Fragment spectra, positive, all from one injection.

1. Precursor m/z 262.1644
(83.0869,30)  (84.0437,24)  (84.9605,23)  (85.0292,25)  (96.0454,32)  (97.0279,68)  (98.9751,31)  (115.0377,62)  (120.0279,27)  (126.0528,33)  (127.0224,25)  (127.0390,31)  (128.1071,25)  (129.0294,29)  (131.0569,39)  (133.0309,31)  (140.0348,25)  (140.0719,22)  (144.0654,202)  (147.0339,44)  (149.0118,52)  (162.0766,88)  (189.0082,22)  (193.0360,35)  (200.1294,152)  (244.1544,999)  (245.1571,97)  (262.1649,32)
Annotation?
Precursor loses H2O to 244.1544. Formula candidates: C12H24NO5+, score 0.94. The first would be C12H23NO5 as [M+H]+. If C12H24NO5+: assigned ions: 244.1544 C12H22NO4+, 162.0766 C6H12NO4+, 144.0654 C6H10NO3+, 97.0279 C5H5O2+. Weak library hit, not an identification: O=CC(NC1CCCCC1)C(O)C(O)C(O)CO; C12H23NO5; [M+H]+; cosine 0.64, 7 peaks. Observed at 0.4 min.

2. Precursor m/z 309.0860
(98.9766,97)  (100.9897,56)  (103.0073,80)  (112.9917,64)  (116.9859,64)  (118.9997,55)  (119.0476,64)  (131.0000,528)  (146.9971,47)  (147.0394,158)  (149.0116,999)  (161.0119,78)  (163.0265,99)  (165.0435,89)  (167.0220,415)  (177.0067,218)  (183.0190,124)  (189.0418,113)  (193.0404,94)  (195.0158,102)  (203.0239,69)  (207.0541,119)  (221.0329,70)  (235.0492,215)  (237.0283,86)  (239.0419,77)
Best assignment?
Likely metal adduct ion. Observed at 1.6 min.

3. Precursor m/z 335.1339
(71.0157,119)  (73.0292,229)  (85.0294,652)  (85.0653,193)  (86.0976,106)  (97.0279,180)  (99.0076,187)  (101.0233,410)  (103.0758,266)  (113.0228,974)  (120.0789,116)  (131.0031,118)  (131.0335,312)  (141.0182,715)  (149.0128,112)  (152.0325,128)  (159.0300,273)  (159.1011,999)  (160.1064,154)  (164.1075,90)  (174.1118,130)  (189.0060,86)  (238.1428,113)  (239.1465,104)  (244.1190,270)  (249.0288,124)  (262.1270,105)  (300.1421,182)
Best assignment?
Precursor loses C6H8O6 to 159.1011. Fragments with one fitting formula: 164.1075 C10H14NO+, 113.0228 C5H5O3+, 103.0758 C5H11O2+, 101.0233 C4H5O3+, 99.0076 C4H3O3+, 85.0653 C5H9O+. Observed at 2.6 min.

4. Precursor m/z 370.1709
(85.0640,27)  (91.0544,99)[C7H7+]  (98.9761,32)  (113.0227,58)[C5H5O3+]  (117.0326,47)[C8H5O+]  (123.0072,21)  (131.0001,20)  (135.0425,98)  (141.0187,128)[C6H5O4+]  (145.0276,136)[C9H5O2+]  (149.0115,43)  (159.1018,289)[C8H15O3+]  (160.1050,27)  (163.0390,999)[C9H7O3+]  (164.0426,61)  (177.1093,28)  (191.0215,25)  (195.0553,63)  (214.0651,24)  (219.0176,24)  (237.0261,42)  (251.0781,28)  (261.0273,28)  (303.0737,63)  (307.1086,68)  (325.1152,25)
Annotation?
Tentative composition C14H28NO10+. This ion alone may not settle the call. Observed at 2.6 min.

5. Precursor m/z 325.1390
(81.0349,41)  (91.0538,20)  (99.0458,49)  (114.0540,36)  (118.0656,36)  (122.0429,42)  (134.0437,33)  (145.0734,36)  (147.0446,28)  (147.0919,105)[C9H11N2+ (C6H10O6 lost)]  (151.0710,53)[C4H11N2O4+ (C11H10O2 lost)]  (158.9961,27)  (173.0710,77)[C10H9N2O+ (C5H12O5 lost)]  (175.0847,113)  (176.0909,29)  (177.0060,23)  (182.0507,35)  (191.0810,999)[C10H11N2O2+ from *n1c(=O)c(=O)[nH]c2cc(C)c(C)cc21]  (192.0851,88)  (193.0806,38)  (202.1087,34)  (208.0248,24)  (215.1198,25)  (233.0913,26)  (307.1282,45)[C15H19N2O5+ (H2O lost)]  (308.1270,22)  (325.1395,29)[precursor]
What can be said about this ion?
Likely Quinoxalinedione + 2Methyl +, Cc1cc2[nH]c(=O)c(=O)n(CC(O)C(O)C(O)CO)c2cc1C (C15H20N2O6, [M+H]+). Observed at 2.8 min.
Possible structures for C15H20N2O6 [M+H]+ (probability): Quinoxalinedione + 2Methyl +, Cc1cc2[nH]c(=O)c(=O)n(CC(O)C(O)C(O)CO)c2cc1C, p=0.76 | Cc1cc2[nH]c(=O)c(=O)[nH]c2c(CC(O)C(O)C(O)CO)c1C, p=0.05 | something else, p=0.19

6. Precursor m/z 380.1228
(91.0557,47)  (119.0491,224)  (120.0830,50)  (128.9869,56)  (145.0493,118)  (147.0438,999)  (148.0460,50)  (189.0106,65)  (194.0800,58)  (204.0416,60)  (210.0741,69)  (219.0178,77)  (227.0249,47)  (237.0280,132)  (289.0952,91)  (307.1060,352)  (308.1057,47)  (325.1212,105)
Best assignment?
Formula candidates: C16H24NNaO6P+, score 0.12. Observed at 2.7 min.

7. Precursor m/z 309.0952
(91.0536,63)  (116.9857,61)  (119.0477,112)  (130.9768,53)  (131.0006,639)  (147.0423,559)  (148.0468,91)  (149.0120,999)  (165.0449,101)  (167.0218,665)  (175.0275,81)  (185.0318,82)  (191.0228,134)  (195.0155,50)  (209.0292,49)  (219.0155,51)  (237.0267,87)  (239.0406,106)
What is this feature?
Tentative composition C15H17O7+. A better scan would help confirm this. Much of the strong signal is not assigned to this ion. Observed at 2.3 min.

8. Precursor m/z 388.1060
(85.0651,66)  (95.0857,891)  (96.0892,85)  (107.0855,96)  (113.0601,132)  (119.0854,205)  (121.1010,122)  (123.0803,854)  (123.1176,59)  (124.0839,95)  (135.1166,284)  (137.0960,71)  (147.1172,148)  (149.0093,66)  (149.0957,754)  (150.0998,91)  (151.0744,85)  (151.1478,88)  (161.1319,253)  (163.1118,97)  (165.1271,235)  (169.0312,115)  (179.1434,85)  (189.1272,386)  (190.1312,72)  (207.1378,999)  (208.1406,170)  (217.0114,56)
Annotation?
Formula candidates: C16H22NO8S+, score 0.50. If C16H22NO8S+: main product ions: 207.1378 C13H19O2+, 189.1272 C13H17O+, 179.1434 C12H19O+, 169.0312 C8H9O2S+, 165.1271 C11H17O+, 163.1118 C11H15O+, 161.1319 C12H17+, 151.1478 C11H19+, 151.0744 C9H11O2+, 149.0957 C10H13O+, 147.1172 C11H15+, 137.0960 C9H13O+, 135.1166 C10H15+, 123.1176 C9H15+, 123.0803 C8H11O+, 121.1010 C9H13+, 119.0854 C9H11+, 113.0601 C6H9O2+, 107.0855 C8H11+, 95.0857 C7H11+, 85.0651 C5H9O+. Observed at 2.7 min.

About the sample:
Sample origin: Malus domestica
Acquired on: maXis
Material: apple cider
Extract: methanol-water (4:1)
Strain: Ribston Pippin
Method: maXis Impact, C18, positive
